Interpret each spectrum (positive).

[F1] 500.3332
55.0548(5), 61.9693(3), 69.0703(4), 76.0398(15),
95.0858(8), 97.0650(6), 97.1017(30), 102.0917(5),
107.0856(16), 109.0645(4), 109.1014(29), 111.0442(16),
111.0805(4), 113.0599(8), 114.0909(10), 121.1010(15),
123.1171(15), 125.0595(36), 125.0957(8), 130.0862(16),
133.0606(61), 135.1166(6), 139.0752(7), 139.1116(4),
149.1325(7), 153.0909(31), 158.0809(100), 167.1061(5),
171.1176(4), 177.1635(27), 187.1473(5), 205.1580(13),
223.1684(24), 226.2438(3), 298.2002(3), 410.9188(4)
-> Low-mass fragments fit 149.1325 C11H17+, 130.0862 C6H12NO2+, 125.0595 C7H9O2+, 123.1171 C9H15+, 113.0599 C6H9O2+, 111.0442 C6H7O2+, 109.1014 C8H13+, 107.0856 C8H11+, 97.1017 C7H13+, 97.0650 C6H9O+, 95.0858 C7H11+, 76.0398 C2H6NO2+. Formula: undetermined. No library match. RT = 4.1 min

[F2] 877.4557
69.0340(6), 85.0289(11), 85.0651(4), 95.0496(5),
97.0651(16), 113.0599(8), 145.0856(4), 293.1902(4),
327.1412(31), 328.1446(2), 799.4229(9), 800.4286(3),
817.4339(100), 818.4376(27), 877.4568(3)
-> Low-mass fragments fit 113.0599 C6H9O2+, 97.0651 C6H9O+, 95.0496 C6H7O+, 85.0289 C4H5O2+, 69.0340 C4H5O+. Formula: undetermined. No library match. RT = 4.1 min

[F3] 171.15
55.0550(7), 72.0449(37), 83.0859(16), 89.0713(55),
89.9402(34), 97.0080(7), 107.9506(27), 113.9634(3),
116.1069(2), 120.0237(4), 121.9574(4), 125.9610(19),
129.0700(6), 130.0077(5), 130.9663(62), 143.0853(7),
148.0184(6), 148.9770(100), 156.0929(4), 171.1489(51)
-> Low-mass fragments fit 89.0713 C3H9N2O+, 83.0859 C6H11+, 72.0449 C3H6NO+. Formula: undetermined. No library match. RT = 4.1 min

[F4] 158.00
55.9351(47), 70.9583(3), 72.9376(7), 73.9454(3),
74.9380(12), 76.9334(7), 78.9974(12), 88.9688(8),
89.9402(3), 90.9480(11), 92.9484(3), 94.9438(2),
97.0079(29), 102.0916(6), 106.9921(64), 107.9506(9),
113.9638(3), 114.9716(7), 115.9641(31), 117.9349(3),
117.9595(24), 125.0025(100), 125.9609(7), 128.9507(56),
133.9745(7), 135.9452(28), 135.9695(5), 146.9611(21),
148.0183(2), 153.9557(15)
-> Reads as inorganic or metal-containing ion. (p = 0.80). RT = 4.1 min

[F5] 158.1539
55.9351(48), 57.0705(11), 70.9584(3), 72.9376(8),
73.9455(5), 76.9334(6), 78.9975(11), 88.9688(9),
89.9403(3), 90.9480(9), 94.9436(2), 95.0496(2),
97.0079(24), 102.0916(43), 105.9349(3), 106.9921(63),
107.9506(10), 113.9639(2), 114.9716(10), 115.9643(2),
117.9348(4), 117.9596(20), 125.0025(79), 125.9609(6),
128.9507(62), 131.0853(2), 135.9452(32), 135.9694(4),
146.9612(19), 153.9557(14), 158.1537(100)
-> Low-mass fragments fit 102.0916 C5H12NO+, 57.0705 C4H9+. Formula: undetermined. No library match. RT = 3.9 min

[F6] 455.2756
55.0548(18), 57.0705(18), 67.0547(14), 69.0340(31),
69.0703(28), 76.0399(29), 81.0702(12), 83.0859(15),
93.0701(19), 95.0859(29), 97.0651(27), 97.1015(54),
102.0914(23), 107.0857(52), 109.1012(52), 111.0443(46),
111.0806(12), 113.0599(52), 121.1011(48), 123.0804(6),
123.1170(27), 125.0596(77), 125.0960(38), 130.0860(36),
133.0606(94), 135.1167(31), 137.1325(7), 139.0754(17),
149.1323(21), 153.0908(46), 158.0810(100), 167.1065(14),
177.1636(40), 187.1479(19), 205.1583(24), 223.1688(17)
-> Low-mass fragments fit 158.0810 C7H12NO3+, 149.1323 C11H17+, 137.1325 C10H17+, 130.0860 C6H12NO2+, 125.0960 C8H13O+, 125.0596 C7H9O2+, 123.1170 C9H15+, 123.0804 C8H11O+, 113.0599 C6H9O2+, 111.0806 C7H11O+, 111.0443 C6H7O2+, 109.1012 C8H13+, 107.0857 C8H11+, 102.0914 C5H12NO+, 97.1015 C7H13+, 97.0651 C6H9O+, 95.0859 C7H11+, 93.0701 C7H9+, 83.0859 C6H11+, 81.0702 C6H9+, 76.0399 C2H6NO2+, 69.0703 C5H9+, 69.0340 C4H5O+, 67.0547 C5H7+, 57.0705 C4H9+, 55.0548 C4H7+. Formula: undetermined. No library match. RT = 4.1 min

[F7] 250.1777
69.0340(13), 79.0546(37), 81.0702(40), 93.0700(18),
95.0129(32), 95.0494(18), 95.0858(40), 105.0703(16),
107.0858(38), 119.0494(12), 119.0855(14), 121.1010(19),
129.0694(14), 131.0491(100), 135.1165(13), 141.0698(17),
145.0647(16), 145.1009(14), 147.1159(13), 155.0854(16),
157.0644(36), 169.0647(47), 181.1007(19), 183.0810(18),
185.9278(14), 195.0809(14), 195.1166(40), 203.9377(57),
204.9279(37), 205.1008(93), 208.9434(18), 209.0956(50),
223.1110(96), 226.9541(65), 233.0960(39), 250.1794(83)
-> Low-mass fragments fit 95.0858 C7H11+, 81.0702 C6H9+, 69.0340 C4H5O+. Formula: undetermined. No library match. RT = 4.0 min

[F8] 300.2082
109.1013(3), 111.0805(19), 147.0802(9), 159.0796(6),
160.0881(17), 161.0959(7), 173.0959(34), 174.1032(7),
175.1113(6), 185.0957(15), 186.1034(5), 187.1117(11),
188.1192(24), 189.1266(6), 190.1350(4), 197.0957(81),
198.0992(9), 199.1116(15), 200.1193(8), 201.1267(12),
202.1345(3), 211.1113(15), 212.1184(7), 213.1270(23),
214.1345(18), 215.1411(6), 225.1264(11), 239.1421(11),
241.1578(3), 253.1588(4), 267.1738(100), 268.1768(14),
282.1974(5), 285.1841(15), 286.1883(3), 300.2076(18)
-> Reads as calcium adduct ion (CaC14H32N2O2+). (p = 0.53). RT = 3.9 min

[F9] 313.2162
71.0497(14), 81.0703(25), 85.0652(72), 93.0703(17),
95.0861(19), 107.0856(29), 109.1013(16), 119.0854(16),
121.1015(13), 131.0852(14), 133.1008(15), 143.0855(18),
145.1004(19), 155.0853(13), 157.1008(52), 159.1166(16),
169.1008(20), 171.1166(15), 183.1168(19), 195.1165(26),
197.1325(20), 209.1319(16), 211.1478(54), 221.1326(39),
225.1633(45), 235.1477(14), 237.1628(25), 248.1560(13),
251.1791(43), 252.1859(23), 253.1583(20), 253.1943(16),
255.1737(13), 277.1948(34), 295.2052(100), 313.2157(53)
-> Low-mass fragments fit 171.1166 C13H15+, 159.1166 C12H15+, 157.1008 C12H13+, 155.0853 C12H11+, 143.0855 C11H11+, 131.0852 C10H11+, 119.0854 C9H11+, 109.1013 C8H13+, 107.0856 C8H11+, 95.0861 C7H11+, 93.0703 C7H9+, 85.0652 C5H9O+, 81.0703 C6H9+, 71.0497 C4H7O+. Formula: undetermined. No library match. RT = 4.0 min

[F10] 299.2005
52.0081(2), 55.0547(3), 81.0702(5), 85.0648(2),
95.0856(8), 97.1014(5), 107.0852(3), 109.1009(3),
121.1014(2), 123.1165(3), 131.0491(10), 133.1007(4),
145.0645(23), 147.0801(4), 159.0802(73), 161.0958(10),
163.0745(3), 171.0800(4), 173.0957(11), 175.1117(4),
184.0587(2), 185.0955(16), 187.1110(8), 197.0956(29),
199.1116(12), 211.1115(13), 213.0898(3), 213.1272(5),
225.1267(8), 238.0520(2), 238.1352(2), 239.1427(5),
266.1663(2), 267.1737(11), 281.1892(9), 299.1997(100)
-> Low-mass fragments fit 97.1014 C7H13+, 95.0856 C7H11+, 81.0702 C6H9+. Formula: undetermined. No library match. RT = 4.0 min

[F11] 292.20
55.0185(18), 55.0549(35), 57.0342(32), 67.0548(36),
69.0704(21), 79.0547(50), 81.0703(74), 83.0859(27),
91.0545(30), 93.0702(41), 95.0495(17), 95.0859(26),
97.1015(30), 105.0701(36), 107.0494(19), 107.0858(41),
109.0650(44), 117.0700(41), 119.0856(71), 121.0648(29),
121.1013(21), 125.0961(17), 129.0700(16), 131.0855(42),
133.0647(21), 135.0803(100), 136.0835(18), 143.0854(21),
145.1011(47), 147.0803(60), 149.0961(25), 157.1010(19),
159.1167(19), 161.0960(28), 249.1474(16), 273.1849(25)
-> Composition C18H27O3+; not identified further. The selected precursor is its M+1 isotope peak. (p = 0.97). RT = 4.0 min

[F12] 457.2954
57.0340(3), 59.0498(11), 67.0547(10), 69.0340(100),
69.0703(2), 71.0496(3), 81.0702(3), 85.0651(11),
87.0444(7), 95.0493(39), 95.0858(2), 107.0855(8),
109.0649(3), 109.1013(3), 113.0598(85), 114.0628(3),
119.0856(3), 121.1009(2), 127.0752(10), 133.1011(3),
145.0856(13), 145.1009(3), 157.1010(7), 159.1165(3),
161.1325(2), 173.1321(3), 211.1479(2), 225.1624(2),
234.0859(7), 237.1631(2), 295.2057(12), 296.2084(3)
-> Low-mass fragments fit 157.1010 C12H13+, 127.0752 C7H11O2+, 113.0598 C6H9O2+, 107.0855 C8H11+, 95.0493 C6H7O+, 87.0444 C4H7O2+, 85.0651 C5H9O+, 69.0340 C4H5O+, 67.0547 C5H7+, 59.0498 C3H7O+. Formula: undetermined. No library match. RT = 4.0 min

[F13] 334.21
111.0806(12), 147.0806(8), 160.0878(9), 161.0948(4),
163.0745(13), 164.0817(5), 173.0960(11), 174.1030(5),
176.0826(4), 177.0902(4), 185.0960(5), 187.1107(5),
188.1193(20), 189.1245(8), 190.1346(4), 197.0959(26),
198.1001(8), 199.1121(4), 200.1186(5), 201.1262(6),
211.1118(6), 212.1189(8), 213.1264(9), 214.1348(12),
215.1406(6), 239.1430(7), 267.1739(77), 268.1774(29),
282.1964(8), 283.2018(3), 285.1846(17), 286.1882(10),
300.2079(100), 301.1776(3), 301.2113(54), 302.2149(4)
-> Low-mass fragments fit 111.0806 C7H11O+. Formula: undetermined. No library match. RT = 3.9 min

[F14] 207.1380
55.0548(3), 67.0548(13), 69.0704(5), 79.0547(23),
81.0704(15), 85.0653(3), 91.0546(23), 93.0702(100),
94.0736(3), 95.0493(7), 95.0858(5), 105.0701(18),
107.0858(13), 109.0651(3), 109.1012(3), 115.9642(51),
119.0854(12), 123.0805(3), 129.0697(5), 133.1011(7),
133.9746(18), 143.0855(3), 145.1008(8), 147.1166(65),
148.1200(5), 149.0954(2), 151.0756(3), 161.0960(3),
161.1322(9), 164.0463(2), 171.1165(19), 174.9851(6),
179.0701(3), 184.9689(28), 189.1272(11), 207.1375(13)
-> Low-mass fragments fit 161.1322 C12H17+, 147.1166 C11H15+, 145.1008 C11H13+, 119.0854 C9H11+, 107.0858 C8H11+, 105.0701 C8H9+, 95.0858 C7H11+, 95.0493 C6H7O+, 93.0702 C7H9+, 91.0546 C7H7+, 81.0704 C6H9+, 79.0547 C6H7+, 67.0548 C5H7+. Commonly read as 91.0546 (benzyl or tropylium), though other structures fit. Formula: undetermined. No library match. RT = 4.1 min

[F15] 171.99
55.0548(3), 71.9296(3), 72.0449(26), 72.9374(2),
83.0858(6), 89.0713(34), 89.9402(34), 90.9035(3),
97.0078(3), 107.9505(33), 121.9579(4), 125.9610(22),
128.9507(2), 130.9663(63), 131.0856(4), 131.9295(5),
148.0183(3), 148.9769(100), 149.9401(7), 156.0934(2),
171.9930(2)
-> Reads as inorganic or metal-containing ion. (p = 0.80). RT = 4.0 min

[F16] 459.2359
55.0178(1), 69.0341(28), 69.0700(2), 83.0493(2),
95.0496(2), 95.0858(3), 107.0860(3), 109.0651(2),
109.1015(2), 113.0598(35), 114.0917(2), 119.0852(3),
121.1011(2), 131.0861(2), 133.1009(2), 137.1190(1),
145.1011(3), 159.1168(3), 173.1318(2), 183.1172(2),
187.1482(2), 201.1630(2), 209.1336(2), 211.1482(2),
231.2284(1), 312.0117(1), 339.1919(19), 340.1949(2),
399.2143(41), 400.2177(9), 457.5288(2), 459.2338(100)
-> Low-mass fragments fit 159.1168 C12H15+, 145.1011 C11H13+, 131.0861 C10H11+, 119.0852 C9H11+, 114.0917 C6H12NO+, 113.0598 C6H9O2+, 107.0860 C8H11+, 95.0858 C7H11+, 83.0493 C5H7O+, 69.0341 C4H5O+. Formula: undetermined. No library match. RT = 4.1 min

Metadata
Sample origin: Euphorbiaceae
Mass spectrometer: Q-Exactive Plus
Preparation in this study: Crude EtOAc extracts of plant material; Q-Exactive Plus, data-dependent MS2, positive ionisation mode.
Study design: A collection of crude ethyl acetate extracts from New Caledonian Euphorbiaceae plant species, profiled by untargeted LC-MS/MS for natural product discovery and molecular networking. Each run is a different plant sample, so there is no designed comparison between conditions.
Extract: ethyl acetate
Setting: New Caledonia
Material: plant crude extract
Method: Q-Exactive Plus, ddMS2, positive mode
Project: New Caledonian Euphorbiaceae part1
Repository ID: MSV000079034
